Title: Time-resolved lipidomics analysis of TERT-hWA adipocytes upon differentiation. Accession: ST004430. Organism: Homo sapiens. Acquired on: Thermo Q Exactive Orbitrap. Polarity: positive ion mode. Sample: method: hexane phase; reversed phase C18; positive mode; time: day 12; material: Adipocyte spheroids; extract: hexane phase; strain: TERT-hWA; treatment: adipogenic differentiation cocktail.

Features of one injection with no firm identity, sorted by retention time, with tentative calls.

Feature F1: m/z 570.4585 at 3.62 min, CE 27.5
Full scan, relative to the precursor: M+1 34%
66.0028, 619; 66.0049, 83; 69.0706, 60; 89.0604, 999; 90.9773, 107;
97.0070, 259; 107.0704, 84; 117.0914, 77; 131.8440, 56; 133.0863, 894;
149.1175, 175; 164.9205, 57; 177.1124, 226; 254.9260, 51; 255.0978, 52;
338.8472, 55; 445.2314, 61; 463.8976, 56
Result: C29H64NO9+; most likely C29H60O9 as [M+NH4]+. No structure assigned. Class: Organooxygen compounds. Confidence 0.86.
Candidates for C29H60O9 [M+NH4]+, with the chance of each: CCCCCCCCCCCCCOCCOCCOCCOCCOCCOCCOCCOCCO 0.43 | CC(C)CCCCCCCCCCOCCOCCOCCOCCOCCOCCOCCOCCO 0.06 | CCCCCCCCCCCC(C)OCCOCCOCCOCCOCCOCCOCCOCCO 0.05 | other 0.46
Peaks: 69.0706 C5H9+ | 89.0604 C4H9O2+ | 107.0704 C4H11O3+ | 117.0914 C6H13O2+ | 133.0863 C6H13O3+ | 149.1175 C7H17O3+ | 177.1124 C8H17O4+

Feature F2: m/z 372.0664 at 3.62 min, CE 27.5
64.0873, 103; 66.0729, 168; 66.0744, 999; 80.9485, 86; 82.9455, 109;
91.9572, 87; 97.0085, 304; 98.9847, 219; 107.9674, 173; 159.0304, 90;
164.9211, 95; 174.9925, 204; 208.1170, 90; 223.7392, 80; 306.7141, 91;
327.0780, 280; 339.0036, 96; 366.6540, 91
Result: Reads as inorganic or metal-containing ion. A better scan would help confirm this. Confidence 0.78. The spectrum may be mixed.

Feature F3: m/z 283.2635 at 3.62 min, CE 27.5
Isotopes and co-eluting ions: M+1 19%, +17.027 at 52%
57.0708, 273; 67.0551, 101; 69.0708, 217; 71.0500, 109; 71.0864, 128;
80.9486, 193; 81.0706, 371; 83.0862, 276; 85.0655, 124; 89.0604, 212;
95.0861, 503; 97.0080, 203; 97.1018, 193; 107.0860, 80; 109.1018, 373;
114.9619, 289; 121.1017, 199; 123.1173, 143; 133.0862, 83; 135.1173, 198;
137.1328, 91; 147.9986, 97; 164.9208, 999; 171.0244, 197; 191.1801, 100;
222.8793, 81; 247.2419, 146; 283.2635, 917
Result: C18H35O2+; most likely C18H34O2 as [M+H]+. No structure assigned. Confidence 0.91.
Peaks: 57.0708 C4H9+ | 67.0551 C5H7+ | 69.0708 C5H9+ | 71.0500 C4H7O+ | 71.0864 C5H11+ | 81.0706 C6H9+ | 83.0862 C6H11+ | 85.0655 C5H9O+ (loss of C13H26O) | 95.0861 C7H11+ (loss of C11H24O2) | 97.1018 C7H13+ (loss of C11H22O2) | 107.0860 C8H11+ (loss of C10H24O2) | 109.1018 C8H13+ (loss of C10H22O2) | 121.1017 C9H13+ (loss of C9H22O2) | 123.1173 C9H15+ (loss of C9H20O2) | 135.1173 C10H15+ (loss of C8H20O2) | 137.1328 C10H17+ (loss of C8H18O2) | 247.2419 C18H31+ (loss of 2 H2O) | 283.2635 C18H35O2+ precursor

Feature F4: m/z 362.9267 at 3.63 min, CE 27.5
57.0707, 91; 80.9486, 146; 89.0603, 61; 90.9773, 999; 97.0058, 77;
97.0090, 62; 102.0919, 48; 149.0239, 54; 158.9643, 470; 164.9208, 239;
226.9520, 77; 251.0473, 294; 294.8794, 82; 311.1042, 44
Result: Likely salt cluster ion: C5H5O10Na6+. Confidence 0.94. The spectrum may be mixed.

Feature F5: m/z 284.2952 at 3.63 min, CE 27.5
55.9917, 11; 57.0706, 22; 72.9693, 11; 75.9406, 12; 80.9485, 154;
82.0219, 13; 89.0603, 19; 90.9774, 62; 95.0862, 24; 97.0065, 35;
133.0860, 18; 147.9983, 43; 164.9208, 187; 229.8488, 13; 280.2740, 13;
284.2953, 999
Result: Fragments with one fitting formula: 57.0706 C4H9+. Formula: undetermined. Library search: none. The spectrum may be mixed.

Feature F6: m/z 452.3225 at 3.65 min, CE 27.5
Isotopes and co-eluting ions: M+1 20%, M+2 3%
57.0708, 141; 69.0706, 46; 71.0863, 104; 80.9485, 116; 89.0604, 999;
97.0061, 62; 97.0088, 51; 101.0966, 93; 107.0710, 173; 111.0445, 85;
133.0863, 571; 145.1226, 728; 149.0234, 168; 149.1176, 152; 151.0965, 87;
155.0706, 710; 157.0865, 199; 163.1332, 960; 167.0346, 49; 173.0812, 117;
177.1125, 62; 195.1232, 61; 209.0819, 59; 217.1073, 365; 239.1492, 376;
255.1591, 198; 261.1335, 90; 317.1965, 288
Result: Likely Bis[2-(2-butoxyethoxy)ethyl] hexandioate, CCCCOCCOCCOC(=O)CCCCC(=O)OCCOCCOCCCC (C22H42O8, [M+NH4]+). Confidence 0.72.
Candidates for C22H42O8 [M+NH4]+, with the chance of each: Bis[2-(2-butoxyethoxy)ethyl] hexandioate, CCCCOCCOCCOC(=O)CCCCC(=O)OCCOCCOCCCC 0.72 | other 0.28
Peaks: 57.0708 C4H9+ (piece *CCCC) | 69.0706 C5H9+ | 71.0863 C5H11+ | 89.0604 C4H9O2+ | 101.0966 C6H13O+ (piece *CCOCCCC) | 107.0710 C4H11O3+ | 111.0445 C6H7O2+ | 133.0863 C6H13O3+ | 145.1226 C8H17O2+ (piece *CCOCCOCCCC) | 149.0234 C8H5O3+ | 149.1176 C7H17O3+ | 151.0965 C6H15O4+ | 155.0706 C8H11O3+ | 157.0865 C8H13O3+ | 163.1332 C8H19O3+ (piece *OCCOCCOCCCC) | 167.0346 C8H7O4+ | 173.0812 C8H13O4+ | 177.1125 C8H17O4+ | 195.1232 C8H19O5+ | 209.0819 C11H13O4+ | 217.1073 C10H17O5+ | 239.1492 C10H23O6+

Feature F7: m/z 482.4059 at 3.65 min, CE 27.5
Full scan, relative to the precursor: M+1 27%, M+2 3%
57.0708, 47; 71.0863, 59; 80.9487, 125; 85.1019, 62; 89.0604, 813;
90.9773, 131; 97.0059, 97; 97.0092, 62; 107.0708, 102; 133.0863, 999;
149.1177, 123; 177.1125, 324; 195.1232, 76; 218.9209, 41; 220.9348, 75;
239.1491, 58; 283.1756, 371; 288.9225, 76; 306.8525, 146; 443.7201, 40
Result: C25H56NO7+; most likely C25H52O7 as [M+NH4]+. No structure assigned. Class: Organooxygen compounds. Confidence 0.88.
Candidates for C25H52O7 [M+NH4]+, with the chance of each: CCCCCCCCCCCCCOCCOCCOCCOCCOCCOCCO 0.27 | CCCCCCCCCCCC(C)OCCOCCOCCOCCOCCOCCO (in silico) 0.08 | other 0.65
Peaks: 57.0708 C4H9+ | 71.0863 C5H11+ | 85.1019 C6H13+ | 107.0708 C4H11O3+ | 149.1177 C7H17O3+ | 195.1232 C8H19O5+ | 239.1491 C10H23O6+ | 283.1756 C12H27O7+ (loss of C13H29N)

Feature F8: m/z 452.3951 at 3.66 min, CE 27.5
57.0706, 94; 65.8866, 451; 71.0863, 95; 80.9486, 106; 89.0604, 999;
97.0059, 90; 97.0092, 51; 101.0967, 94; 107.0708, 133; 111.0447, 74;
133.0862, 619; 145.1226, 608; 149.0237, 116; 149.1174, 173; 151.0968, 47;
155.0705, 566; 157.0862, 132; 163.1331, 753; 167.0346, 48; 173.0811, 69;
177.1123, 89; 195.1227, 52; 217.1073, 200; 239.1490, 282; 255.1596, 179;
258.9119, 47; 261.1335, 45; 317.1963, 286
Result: C24H54NO6+; most likely C24H50O6 as [M+NH4]+. No structure assigned. Confidence 0.78. The spectrum may be mixed.
Candidates for C24H50O6 [M+NH4]+, with the chance of each: CCCCCCCCCCCCCCOCCOCCOCCOCCOCCO 0.19 | CCCCCCCCCCOCCOCCOCCOCCOCCOCCCC 0.09 | other 0.72
Peaks: 57.0706 C4H9+ | 71.0863 C5H11+ | 101.0967 C6H13O+ | 107.0708 C4H11O3+ | 111.0447 C6H7O2+ | 145.1226 C8H17O2+ | 149.1174 C7H17O3+ | 151.0968 C6H15O4+ | 155.0705 C8H11O3+ | 157.0862 C8H13O3+ | 163.1331 C8H19O3+ | 173.0811 C8H13O4+ | 195.1227 C8H19O5+ | 239.1490 C10H23O6+
